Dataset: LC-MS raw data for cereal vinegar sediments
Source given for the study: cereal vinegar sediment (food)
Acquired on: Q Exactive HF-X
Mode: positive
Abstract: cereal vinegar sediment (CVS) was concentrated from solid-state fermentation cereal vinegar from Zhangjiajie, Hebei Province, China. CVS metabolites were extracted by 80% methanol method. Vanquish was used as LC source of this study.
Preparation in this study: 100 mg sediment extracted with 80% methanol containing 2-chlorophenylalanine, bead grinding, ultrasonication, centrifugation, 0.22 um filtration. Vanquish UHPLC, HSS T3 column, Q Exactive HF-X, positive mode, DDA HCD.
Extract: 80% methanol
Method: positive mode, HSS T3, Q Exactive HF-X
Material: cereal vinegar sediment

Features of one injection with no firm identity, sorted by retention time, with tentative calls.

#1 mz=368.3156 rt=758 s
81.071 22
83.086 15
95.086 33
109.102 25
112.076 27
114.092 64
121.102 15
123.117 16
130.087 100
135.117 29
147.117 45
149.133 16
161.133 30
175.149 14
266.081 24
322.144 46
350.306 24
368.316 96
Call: Losses from the precursor: H2O to 350.306. Fragments: 147.117 C11H15+, 130.087 C6H12NO2+, 114.092 C6H12NO+. Ion C22H42NO3+, likely [M+H]+ of C22H41NO3; structure open. (p = 0.83)

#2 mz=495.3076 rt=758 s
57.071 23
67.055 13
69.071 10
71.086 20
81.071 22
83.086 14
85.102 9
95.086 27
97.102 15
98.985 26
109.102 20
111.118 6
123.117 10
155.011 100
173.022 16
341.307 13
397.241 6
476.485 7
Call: Fragment formulas: 155.011 C3H8O5P+, 95.086 C7H11+. Ion C24H48O8P+, likely [M+H]+ of C24H47O8P; structure open. (p = 0.94)

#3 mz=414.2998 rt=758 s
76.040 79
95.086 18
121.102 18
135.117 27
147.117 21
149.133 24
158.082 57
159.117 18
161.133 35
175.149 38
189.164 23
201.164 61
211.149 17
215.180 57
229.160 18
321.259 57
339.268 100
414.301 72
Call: Losses from the precursor: C2H5NO2 to 339.268. The ion is C26H40NO3+. Class: Steroids and steroid derivatives. (p = 1.00)

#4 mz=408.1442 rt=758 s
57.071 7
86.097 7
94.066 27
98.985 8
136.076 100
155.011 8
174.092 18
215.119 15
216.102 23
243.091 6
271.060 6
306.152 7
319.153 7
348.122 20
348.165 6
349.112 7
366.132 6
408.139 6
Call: By mass alone: 136.076 C8H10NO+, 94.066 C6H8N+, 86.097 C5H12N+, 57.071 C4H9+. Formula: undetermined. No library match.

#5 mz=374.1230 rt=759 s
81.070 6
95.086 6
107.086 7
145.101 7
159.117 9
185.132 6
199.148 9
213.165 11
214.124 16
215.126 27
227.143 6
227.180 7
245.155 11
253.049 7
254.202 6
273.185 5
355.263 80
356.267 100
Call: By mass alone: 107.086 C8H11+, 95.086 C7H11+, 81.070 C6H9+. Formula: undetermined. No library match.

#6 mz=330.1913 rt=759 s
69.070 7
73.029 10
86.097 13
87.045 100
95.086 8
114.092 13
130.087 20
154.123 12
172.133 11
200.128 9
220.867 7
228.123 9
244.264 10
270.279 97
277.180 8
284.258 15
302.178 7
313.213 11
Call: Assigned ions: 130.087 C6H12NO2+, 114.092 C6H12NO+, 87.045 C4H7O2+. Best ion formula, uncertain: C16H28NO6+. (p = 0.89)

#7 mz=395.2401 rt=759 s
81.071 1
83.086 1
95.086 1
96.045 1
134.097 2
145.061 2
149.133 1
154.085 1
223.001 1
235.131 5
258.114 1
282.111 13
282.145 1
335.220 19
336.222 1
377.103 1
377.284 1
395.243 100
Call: Losses from the precursor: C2H4O2 to 335.220. Peaks explained: 335.220 C18H32NaO4+, 235.131 C12H20NaO3+, 83.086 C6H11+, 81.071 C6H9+. Best ion formula, uncertain: C20H36NaO6+. (p = 0.89)

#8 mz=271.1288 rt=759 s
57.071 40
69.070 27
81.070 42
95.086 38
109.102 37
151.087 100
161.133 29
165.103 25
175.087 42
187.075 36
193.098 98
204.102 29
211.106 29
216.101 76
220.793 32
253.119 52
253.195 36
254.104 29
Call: Losses from the precursor: NH3 to 254.104, H2O to 253.119. Assigned ions: 193.098 C10H13N2O2+, 151.087 C8H11N2O+. Best ion formula, uncertain: C12H19N2O5+. (p = 0.77)

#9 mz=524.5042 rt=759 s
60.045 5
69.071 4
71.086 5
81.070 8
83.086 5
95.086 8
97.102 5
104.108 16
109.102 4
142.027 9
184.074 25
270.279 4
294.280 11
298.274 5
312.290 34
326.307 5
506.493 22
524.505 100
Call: By mass alone: 104.108 C5H14NO+, 97.102 C7H13+, 95.086 C7H11+, 81.070 C6H9+, 71.086 C5H11+. Formula: undetermined. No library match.

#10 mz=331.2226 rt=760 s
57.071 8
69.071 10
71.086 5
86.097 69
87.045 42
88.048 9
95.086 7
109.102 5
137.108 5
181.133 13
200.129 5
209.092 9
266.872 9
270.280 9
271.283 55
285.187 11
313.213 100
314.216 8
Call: Losses from the precursor: H2O to 313.213. Best ion formula, uncertain: C16H31N2O5+. This spectrum alone may not be enough to confirm it. (p = 0.56).
Ranked candidates for C16H30N2O5 [M+H]+: CCCCCCCCCC(O)CC(=O)NCC(=O)NCC(=O)O (in silico) 0.11; none of these 0.89

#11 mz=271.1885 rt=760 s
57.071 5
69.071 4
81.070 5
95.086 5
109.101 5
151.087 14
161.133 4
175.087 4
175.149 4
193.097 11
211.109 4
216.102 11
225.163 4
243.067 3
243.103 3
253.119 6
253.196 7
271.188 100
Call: By mass alone: 69.071 C5H9+, 57.071 C4H9+. Formula: undetermined. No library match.

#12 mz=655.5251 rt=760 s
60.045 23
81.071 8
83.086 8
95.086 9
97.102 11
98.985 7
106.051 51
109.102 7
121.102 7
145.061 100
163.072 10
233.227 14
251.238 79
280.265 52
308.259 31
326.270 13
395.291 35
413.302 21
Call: Main product ions: 308.259 C19H34NO2+, 280.265 C18H34NO+, 251.238 C17H31O+, 145.061 C5H9N2O3+, 106.051 C3H8NO3+, 60.045 C2H6NO+. Ion C37H71N2O7+, likely [M+H]+ of C37H70N2O7; structure open. (p = 0.98).
Ranked candidates for C37H70N2O7 [M+H]+: CC(C)CCCCCCCCCCCC(=O)OC(CCCCCCCCCCCC(C)C)CC(=O)NCC(=O)NC(CO)C(=O)O 0.30; NAGlySer 15:0/17:0, CCCCCCCCCCCCCCC(=O)OC(CCCCCCCC)CCCCCCCC(=O)NCC(=O)NC(CO)C(=O)O 0.03; none of these 0.67

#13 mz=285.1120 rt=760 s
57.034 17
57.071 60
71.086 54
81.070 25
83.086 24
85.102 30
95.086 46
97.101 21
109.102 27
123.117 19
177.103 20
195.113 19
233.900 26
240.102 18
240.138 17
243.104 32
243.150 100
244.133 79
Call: Losses from the precursor: C2H2O to 243.104. By mass alone: 109.102 C8H13+, 95.086 C7H11+, 85.102 C6H13+, 81.070 C6H9+, 71.086 C5H11+. Formula: undetermined. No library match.

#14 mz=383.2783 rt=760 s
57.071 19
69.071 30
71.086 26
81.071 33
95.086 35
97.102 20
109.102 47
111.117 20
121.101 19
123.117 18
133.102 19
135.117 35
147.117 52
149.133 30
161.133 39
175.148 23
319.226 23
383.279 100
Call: Fragments: 147.117 C11H15+, 109.102 C8H13+. Best ion formula, uncertain: C22H39O5+. (p = 0.78)

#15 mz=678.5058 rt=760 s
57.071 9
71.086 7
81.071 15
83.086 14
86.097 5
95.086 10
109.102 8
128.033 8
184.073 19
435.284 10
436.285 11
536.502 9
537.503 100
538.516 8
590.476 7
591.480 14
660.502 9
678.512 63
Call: By mass alone: 109.102 C8H13+, 95.086 C7H11+, 83.086 C6H11+, 81.071 C6H9+, 57.071 C4H9+. Formula: undetermined. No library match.

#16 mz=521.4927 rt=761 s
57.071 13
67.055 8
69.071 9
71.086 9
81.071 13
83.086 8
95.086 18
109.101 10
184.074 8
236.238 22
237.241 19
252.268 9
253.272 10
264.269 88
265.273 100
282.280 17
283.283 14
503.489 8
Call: By mass alone: 109.101 C8H13+, 95.086 C7H11+, 71.086 C5H11+, 69.071 C5H9+, 57.071 C4H9+. Formula: undetermined. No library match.

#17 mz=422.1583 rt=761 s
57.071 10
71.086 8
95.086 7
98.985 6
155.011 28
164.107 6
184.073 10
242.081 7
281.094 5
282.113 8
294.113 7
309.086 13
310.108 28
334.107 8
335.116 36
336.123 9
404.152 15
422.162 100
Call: By mass alone: 164.107 C10H14NO+, 95.086 C7H11+, 71.086 C5H11+, 57.071 C4H9+. Formula: undetermined. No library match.

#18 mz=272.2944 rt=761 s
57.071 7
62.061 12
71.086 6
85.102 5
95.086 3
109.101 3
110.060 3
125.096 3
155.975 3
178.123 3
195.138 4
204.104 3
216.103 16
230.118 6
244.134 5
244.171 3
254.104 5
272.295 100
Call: Peaks explained: 71.086 C5H11+, 62.061 C2H8NO+, 57.071 C4H9+. Ion C17H38NO+, likely [M+H]+ of C17H37NO; structure open.

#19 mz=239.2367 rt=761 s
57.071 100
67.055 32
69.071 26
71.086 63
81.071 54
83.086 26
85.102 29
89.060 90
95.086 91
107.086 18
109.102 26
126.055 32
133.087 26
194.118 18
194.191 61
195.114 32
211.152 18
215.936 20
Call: Best ion formula, uncertain: C16H31O+. This spectrum alone may not be enough to confirm it. (p = 0.75)

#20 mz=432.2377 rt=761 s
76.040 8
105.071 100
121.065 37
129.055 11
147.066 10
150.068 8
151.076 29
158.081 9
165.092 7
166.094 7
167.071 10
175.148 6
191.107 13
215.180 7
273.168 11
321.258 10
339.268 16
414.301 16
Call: Best ion formula, uncertain: C24H34NO6+. A better scan would help confirm this. (p = 0.74)

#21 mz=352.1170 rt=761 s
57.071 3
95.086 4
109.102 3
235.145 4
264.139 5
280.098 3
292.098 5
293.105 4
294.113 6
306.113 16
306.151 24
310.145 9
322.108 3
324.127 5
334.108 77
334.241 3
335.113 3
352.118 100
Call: Losses from the precursor: H2O to 334.108, CH2O2 to 306.113. Peaks explained: 334.108 C20H16NO4+, 306.113 C19H16NO3+, 294.113 C18H16NO3+, 292.098 C18H14NO3+, 264.139 C18H18NO+, 95.086 C7H11+. Best ion formula, uncertain: C20H18NO5+. (p = 0.63)

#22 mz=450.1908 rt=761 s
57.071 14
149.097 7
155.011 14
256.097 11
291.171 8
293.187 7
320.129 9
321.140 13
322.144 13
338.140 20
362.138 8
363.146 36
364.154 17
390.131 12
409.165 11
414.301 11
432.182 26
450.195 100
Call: Losses from the precursor: H2O to 432.182. By mass alone: 149.097 C10H13O+. Formula: undetermined. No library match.

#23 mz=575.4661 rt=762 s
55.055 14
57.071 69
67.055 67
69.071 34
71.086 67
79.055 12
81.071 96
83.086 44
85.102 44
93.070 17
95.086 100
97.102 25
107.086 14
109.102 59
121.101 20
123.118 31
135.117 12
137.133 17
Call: Main product ions: 95.086 C7H11+, 81.071 C6H9+, 57.071 C4H9+. Best ion formula, uncertain: C36H63O5+.

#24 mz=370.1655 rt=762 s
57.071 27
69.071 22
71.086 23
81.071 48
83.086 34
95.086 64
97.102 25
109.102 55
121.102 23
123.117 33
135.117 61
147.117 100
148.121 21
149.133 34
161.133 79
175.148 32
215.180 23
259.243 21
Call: By mass alone: 161.133 C12H17+, 147.117 C11H15+, 135.117 C10H15+, 109.102 C8H13+, 95.086 C7H11+. Candidate ion formulas, none certain: C21H24NO5+, score 0.49. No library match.

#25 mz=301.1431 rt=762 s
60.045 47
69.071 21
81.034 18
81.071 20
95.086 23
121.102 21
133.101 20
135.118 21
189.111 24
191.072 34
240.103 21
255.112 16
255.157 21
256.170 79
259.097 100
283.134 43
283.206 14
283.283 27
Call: Losses from the precursor: H2O to 283.134, C3H6 to 259.097. By mass alone: 135.118 C10H15+, 133.101 C10H13+, 121.102 C9H13+, 95.086 C7H11+, 69.071 C5H9+. Formula: undetermined. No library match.
